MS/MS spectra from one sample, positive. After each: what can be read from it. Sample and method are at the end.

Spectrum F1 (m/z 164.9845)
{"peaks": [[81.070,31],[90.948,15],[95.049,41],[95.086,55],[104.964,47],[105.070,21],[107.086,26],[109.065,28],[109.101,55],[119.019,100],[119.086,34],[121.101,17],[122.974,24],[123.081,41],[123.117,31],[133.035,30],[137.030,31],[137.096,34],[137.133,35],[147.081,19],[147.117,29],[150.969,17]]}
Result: Neutral losses: C2H2O to 122.974, C2H4O2 to 104.964. Retention time: 1081 s.

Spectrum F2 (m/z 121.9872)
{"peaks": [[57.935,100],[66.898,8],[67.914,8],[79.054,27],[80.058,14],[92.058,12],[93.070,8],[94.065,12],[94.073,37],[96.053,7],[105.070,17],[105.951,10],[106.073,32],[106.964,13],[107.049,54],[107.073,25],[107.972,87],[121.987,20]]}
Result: Likely inorganic or metal-containing ion. A better scan would help confirm this. Retention time: 1081 s.

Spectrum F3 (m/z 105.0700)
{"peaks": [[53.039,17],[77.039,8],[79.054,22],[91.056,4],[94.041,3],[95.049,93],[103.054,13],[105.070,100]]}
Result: The ion is C8H9+. Retention time: 1082 s.

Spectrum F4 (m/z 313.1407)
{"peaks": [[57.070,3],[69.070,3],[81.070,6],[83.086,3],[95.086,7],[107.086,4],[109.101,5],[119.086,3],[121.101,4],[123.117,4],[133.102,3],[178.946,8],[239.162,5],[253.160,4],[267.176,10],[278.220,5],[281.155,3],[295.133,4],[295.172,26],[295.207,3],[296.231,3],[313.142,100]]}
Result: The ion is C17H22NaO4+. This ion alone may not settle the call. Retention time: 1082 s.

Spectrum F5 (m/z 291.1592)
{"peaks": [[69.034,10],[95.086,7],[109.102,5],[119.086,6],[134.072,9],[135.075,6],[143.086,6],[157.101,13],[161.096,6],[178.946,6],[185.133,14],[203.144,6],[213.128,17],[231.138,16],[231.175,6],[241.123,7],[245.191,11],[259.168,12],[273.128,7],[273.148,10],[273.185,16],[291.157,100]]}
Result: Neutral losses: H2O to 273.148, C2H4O2 to 231.138. Small ions: 157.101 C12H13+, 143.086 C11H11+, 119.086 C9H11+, 109.102 C8H13+, 95.086 C7H11+, 69.034 C4H5O+. Retention time: 1083 s.

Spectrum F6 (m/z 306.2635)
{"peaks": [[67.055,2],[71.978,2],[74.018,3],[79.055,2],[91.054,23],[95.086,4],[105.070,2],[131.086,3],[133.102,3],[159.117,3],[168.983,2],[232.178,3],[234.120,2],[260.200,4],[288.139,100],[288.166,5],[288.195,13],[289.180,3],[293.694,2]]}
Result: Ion formula probably C16H36NO4+. A better scan would help confirm this. Retention time: 1084 s.

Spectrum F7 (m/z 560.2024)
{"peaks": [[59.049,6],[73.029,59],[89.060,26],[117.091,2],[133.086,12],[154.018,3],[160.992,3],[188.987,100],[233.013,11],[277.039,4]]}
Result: Candidate ion formulas, none certain: C21H40NO12P2+, score 0.24; C26H36NNaO9P+, score 0.10. Small ions: 89.060 C4H9O2+, 73.029 C3H5O2+, 59.049 C3H7O+. Commonly read as 89.060 (polyethylene glycol unit), though other structures fit. Retention time: 1084 s.

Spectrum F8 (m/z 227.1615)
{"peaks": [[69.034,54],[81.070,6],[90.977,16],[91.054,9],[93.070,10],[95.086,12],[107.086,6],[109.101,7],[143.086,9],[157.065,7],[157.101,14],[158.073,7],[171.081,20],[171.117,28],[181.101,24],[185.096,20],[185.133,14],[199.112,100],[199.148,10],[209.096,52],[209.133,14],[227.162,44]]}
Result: Not annotated. Retention time: 1085 s.

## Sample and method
Instrument: Q Exactive HF
Study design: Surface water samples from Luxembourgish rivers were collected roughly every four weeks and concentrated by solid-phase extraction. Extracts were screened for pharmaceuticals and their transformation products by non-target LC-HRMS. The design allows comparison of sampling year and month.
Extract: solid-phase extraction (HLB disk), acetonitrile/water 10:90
Setting: river, Luxembourg monitoring
Method: LC-HRMS Q Exactive HF, positive mode
Material: river surface water
Study: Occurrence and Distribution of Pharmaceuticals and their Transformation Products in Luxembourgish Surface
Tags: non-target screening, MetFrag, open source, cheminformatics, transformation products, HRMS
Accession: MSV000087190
